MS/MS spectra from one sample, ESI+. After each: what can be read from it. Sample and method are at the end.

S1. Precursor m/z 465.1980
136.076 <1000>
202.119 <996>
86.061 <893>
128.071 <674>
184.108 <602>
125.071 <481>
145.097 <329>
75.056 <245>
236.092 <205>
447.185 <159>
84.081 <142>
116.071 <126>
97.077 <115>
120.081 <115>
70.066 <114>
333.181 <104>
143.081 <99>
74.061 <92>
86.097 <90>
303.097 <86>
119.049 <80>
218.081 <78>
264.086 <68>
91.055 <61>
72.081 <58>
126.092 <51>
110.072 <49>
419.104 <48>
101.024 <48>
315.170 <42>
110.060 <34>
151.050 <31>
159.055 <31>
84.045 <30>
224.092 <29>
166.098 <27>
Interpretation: Tentative composition C21H29N4O8+. Confidence 0.59. RT = 480 s.
Peaks: m/z 333.181 C18H25N2O4+; m/z 303.097 C15H15N2O5+; m/z 264.086 C13H14NO5+; m/z 236.092 C12H14NO4+; m/z 218.081 C12H12NO3+; m/z 202.119 C8H16N3O3+; m/z 184.108 C8H14N3O2+; m/z 145.097 C6H13N2O2+; m/z 143.081 C6H11N2O2+; m/z 136.076 C8H10NO+; m/z 128.071 C6H10NO2+; m/z 126.092 C7H12NO+; m/z 125.071 C6H9N2O+; m/z 120.081 C8H10N+; m/z 119.049 C8H7O+; m/z 116.071 C5H10NO2+; m/z 110.072 C5H8N3+; m/z 101.024 C4H5O3+; m/z 97.077 C5H9N2+; m/z 91.055 C7H7+; m/z 86.097 C5H12N+; m/z 86.061 C4H8NO+; m/z 84.081 C5H10N+; m/z 75.056 C2H7N2O+; m/z 74.061 C3H8NO+; m/z 72.081 C4H10N+; m/z 70.066 C4H8N+

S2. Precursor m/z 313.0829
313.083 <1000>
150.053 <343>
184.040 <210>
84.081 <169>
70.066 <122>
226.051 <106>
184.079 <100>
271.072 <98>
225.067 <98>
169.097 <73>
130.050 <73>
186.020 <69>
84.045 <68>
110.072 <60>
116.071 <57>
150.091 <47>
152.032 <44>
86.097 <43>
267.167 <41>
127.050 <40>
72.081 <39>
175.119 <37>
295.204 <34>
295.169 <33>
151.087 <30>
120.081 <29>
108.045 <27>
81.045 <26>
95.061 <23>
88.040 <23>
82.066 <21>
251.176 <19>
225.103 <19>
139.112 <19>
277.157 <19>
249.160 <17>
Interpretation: Losses from the precursor: C2H2O to 271.072, C5H7NO3 to 184.040. Fragments with one fitting formula: 139.112 C9H15O+, 130.050 C5H8NO3+, 127.050 C5H7N2O2+, 116.071 C5H10NO2+, 110.072 C5H8N3+, 108.045 C6H6NO+, 95.061 C5H7N2+, 88.040 C3H6NO2+, 86.097 C5H12N+, 84.081 C5H10N+, 84.045 C4H6NO+, 82.066 C5H8N+, 81.045 C4H5N2+, 72.081 C4H10N+, 70.066 C4H8N+. Possible markers: 110.072 (histidine immonium), 84.081 (lysine or pipecolate immonium), 84.045 (glutamate or glutamine fragment). Candidate ion formulas, none certain: C11H18N2NaO5S+ (92% of fragment height). RT = 479 s

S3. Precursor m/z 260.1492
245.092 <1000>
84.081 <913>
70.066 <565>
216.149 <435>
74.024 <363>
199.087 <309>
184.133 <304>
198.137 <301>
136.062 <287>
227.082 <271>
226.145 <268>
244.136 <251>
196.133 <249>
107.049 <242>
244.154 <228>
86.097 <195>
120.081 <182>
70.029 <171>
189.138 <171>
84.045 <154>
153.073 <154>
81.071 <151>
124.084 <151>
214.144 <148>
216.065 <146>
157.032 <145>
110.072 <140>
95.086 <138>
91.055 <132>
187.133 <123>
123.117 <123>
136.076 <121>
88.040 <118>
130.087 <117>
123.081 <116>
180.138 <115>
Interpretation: C12H22NO5+; most likely C12H21NO5 as [M+H]+. No structure assigned. Confidence 0.83. RT = 482 s.
Peaks: m/z 214.144 C11H20NO3+ loss of CH2O2; m/z 196.133 C11H18NO2+ loss of CH2O2 + H2O; m/z 187.133 C10H19O3+ loss of C2H3NO2; m/z 184.133 C10H18NO2+ loss of C2H4O3; m/z 180.138 C11H18NO+ loss of CH4O4; m/z 136.076 C8H10NO+; m/z 130.087 C6H12NO2+; m/z 123.117 C9H15+; m/z 123.081 C8H11O+; m/z 120.081 C8H10N+; m/z 107.049 C7H7O+; m/z 95.086 C7H11+; m/z 91.055 C7H7+; m/z 88.040 C3H6NO2+; m/z 86.097 C5H12N+; m/z 84.081 C5H10N+; m/z 84.045 C4H6NO+; m/z 81.071 C6H9+; m/z 74.024 C2H4NO2+; m/z 70.066 C4H8N+; m/z 70.029 C3H4NO+

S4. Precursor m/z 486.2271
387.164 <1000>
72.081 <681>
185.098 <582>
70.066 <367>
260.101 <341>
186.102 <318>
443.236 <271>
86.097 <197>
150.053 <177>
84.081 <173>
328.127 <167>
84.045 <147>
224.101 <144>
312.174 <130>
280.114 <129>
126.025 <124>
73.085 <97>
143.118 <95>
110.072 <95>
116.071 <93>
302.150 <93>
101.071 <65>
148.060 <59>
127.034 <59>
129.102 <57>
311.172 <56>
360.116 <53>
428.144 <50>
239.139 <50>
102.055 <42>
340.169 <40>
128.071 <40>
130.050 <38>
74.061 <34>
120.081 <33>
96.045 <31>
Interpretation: Fragments with one fitting formula: 143.118 C7H15N2O+, 129.102 C6H13N2O+, 116.071 C5H10NO2+, 110.072 C5H8N3+, 101.071 C4H9N2O+, 86.097 C5H12N+, 84.081 C5H10N+, 84.045 C4H6NO+, 72.081 C4H10N+, 70.066 C4H8N+. Possible markers: 86.097 (leucine or isoleucine immonium), 84.081 (lysine or pipecolate immonium), 70.066 (proline immonium). RT = 478 s

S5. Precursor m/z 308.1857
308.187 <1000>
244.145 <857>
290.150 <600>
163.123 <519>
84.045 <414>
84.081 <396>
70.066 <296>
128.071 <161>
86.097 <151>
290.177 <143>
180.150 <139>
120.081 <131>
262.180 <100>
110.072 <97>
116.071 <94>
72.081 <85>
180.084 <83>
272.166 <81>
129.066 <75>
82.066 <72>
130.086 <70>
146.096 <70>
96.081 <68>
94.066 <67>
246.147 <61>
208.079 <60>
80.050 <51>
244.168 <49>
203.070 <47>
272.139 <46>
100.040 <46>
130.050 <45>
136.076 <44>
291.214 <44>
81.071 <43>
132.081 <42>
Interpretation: Tentative composition C17H26NO4+. RT = 485 s

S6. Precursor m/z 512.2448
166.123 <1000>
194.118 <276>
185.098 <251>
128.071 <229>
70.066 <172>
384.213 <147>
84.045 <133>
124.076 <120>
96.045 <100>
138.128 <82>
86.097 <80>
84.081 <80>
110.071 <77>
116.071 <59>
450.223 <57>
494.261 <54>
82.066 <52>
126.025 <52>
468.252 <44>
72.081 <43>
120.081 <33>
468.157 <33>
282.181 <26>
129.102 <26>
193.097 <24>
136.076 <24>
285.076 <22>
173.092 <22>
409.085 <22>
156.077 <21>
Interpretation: Fragments with one fitting formula: 166.123 C10H16NO+, 138.128 C9H16N+, 128.071 C6H10NO2+, 124.076 C7H10NO+, 116.071 C5H10NO2+, 110.071 C5H8N3+, 96.045 C5H6NO+, 86.097 C5H12N+, 84.081 C5H10N+, 84.045 C4H6NO+, 82.066 C5H8N+, 70.066 C4H8N+. Possible markers: 70.066 (proline immonium). RT = 486 s

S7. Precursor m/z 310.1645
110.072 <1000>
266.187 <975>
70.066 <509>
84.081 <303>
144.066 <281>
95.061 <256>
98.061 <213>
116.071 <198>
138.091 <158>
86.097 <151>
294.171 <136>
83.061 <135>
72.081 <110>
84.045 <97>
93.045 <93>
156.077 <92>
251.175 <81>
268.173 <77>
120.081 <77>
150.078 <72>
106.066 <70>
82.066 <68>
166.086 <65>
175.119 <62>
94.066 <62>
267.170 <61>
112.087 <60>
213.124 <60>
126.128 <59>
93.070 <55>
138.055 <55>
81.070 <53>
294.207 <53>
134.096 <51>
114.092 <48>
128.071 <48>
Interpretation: Fragments with one fitting formula: 150.078 C6H8N5+, 144.066 C6H10NO3+, 138.091 C8H12NO+, 138.055 C7H8NO2+, 134.096 C9H12N+, 126.128 C8H16N+, 120.081 C8H10N+, 116.071 C5H10NO2+, 112.087 C5H10N3+, 110.072 C5H8N3+, 106.066 C7H8N+, 98.061 C5H8NO+, 95.061 C5H7N2+, 94.066 C6H8N+, 93.070 C7H9+, 93.045 C5H5N2+, 86.097 C5H12N+, 84.081 C5H10N+, 84.045 C4H6NO+, 83.061 C4H7N2+, 82.066 C5H8N+, 81.070 C6H9+, 72.081 C4H10N+. Possible markers: 110.072 (histidine immonium), 86.097 (leucine or isoleucine immonium), 84.081 (lysine or pipecolate immonium). RT = 481 s

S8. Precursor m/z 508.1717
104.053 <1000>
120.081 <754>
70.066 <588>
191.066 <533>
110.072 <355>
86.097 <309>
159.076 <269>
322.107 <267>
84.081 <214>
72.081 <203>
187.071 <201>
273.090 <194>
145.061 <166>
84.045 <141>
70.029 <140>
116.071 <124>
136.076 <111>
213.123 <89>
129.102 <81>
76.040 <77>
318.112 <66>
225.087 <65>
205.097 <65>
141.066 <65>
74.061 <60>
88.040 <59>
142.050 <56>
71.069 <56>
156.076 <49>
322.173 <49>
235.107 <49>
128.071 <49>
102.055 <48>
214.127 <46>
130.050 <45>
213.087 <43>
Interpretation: Fragments with one fitting formula: 159.076 C6H11N2O3+, 145.061 C5H9N2O3+, 142.050 C6H8NO3+, 141.066 C6H9N2O2+, 136.076 C8H10NO+, 129.102 C6H13N2O+, 120.081 C8H10N+, 116.071 C5H10NO2+, 110.072 C5H8N3+, 88.040 C3H6NO2+, 86.097 C5H12N+, 84.081 C5H10N+, 84.045 C4H6NO+, 76.040 C2H6NO2+, 74.061 C3H8NO+, 72.081 C4H10N+, 70.066 C4H8N+, 70.029 C3H4NO+. Possible markers: 120.081 (phenylalanine immonium), 110.072 (histidine immonium), 86.097 (leucine or isoleucine immonium). RT = 483 s

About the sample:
Species: Streptomyces pratensis
MS platform: Q Exactive
Genotype: wild type
Medium: SY
Extract: PBS
Dataset: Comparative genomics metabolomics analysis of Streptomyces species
